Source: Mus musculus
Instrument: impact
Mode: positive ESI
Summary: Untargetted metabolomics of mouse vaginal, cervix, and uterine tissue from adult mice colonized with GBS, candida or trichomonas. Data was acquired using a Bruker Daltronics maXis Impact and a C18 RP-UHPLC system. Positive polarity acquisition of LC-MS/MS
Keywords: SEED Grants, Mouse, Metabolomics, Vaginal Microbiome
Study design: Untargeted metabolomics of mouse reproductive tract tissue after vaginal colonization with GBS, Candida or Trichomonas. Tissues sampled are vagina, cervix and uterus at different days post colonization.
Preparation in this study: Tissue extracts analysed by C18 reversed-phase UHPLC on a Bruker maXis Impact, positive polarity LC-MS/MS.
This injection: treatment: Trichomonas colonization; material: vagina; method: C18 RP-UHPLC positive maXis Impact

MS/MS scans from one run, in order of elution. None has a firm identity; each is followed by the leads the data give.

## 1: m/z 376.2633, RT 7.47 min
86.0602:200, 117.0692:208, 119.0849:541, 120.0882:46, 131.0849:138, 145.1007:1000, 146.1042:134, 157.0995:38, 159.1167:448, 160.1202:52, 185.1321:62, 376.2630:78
C26H34NO+; most likely C26H33NO as [M+H]+. No structure assigned. Estimated probability 0.88.
Fragment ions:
- 376.2630 C26H34NO+ precursor
- 185.1321 C14H17+
- 159.1167 C12H15+
- 145.1007 C11H13+
- 131.0849 C10H11+
- 119.0849 C9H11+
- 117.0692 C9H9+
- 86.0602 C4H8NO+

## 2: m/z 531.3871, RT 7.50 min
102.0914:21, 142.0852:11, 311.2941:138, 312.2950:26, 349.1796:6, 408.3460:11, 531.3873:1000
Tentative composition C27H56NaO8+. Class: Organooxygen compounds. Another ion of the same compound would help confirm this. Estimated probability 0.73.
Fragment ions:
- 531.3873 C27H56NaO8+ precursor
- 311.2941 C20H39O2+

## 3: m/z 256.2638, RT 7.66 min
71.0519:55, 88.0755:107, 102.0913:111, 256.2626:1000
C16H34NO+; most likely C16H33NO as [M+H]+. No structure assigned. Estimated probability 0.76.
Structure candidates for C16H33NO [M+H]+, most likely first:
- 0.19 N-tetradecylacetamide, CCCCCCCCCCCCCCNC(C)=O
- 0.08 N-(12-methyltridecyl)acetamide, CC(=O)NCCCCCCCCCCCC(C)C
- 0.07 Palmitamide, CCCCCCCCCCCCCCCC(N)=O
- 0.66 something else
Fragment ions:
- 256.2626 C16H34NO+ precursor
- 102.0913 C5H12NO+
- 88.0755 C4H10NO+

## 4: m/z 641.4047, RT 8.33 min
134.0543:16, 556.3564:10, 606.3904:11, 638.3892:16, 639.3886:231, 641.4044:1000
Tentative composition C36H58NaO8+. This scan alone may not settle the call.

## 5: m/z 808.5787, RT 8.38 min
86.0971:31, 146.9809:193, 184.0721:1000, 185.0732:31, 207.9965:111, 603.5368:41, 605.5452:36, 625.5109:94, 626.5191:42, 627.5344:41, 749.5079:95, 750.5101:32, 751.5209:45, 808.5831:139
Tentative composition C46H81NO8P+. The selected precursor is its M+2 isotope peak. Estimated probability 0.63.

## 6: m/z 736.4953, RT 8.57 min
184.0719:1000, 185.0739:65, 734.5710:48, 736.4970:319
Tentative composition C41H71NO8P+. This scan alone may not settle the call.

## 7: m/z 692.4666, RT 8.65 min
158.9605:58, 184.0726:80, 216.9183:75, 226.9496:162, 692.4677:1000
Tentative composition C39H67NO7P+. This scan alone may not settle the call.

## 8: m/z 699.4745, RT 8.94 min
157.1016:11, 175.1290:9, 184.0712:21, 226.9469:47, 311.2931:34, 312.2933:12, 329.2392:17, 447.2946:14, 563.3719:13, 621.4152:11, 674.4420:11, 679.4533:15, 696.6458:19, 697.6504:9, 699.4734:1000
Tentative composition C37H68N2O8P+. This scan alone may not settle the call.

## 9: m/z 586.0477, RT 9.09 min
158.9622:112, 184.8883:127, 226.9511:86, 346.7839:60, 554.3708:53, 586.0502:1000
Likely inorganic or metal-containing ion. Estimated probability 0.65.

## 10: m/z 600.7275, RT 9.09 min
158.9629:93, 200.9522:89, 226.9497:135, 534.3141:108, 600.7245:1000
Likely inorganic or metal-containing ion. Estimated probability 0.65.

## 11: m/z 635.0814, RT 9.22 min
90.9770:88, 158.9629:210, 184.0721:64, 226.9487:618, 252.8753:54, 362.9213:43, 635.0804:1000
Likely inorganic or metal-containing ion. Estimated probability 0.80.

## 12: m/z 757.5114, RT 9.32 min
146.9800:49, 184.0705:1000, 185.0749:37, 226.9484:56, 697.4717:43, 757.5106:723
Tentative composition C40H74N2O9P+. This scan alone may not settle the call.

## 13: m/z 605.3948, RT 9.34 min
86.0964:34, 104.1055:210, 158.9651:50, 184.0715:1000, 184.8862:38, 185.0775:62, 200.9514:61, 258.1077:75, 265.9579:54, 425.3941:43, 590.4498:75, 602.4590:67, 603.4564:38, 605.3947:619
Tentative composition C30H58N2O8P+. This scan alone may not settle the call.

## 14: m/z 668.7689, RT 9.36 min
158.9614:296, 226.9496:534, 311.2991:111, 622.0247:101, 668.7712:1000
Likely inorganic or metal-containing ion. Estimated probability 0.65.

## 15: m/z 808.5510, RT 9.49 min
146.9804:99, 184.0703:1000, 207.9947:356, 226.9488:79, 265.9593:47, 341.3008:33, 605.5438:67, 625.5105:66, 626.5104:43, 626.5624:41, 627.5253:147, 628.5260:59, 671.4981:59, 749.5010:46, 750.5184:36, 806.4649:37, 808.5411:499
Tentative composition C45H79NO9P+.

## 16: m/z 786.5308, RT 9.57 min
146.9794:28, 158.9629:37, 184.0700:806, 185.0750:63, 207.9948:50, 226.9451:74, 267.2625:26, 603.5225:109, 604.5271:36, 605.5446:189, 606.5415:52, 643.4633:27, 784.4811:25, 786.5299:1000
Tentative composition C42H77NO10P+.
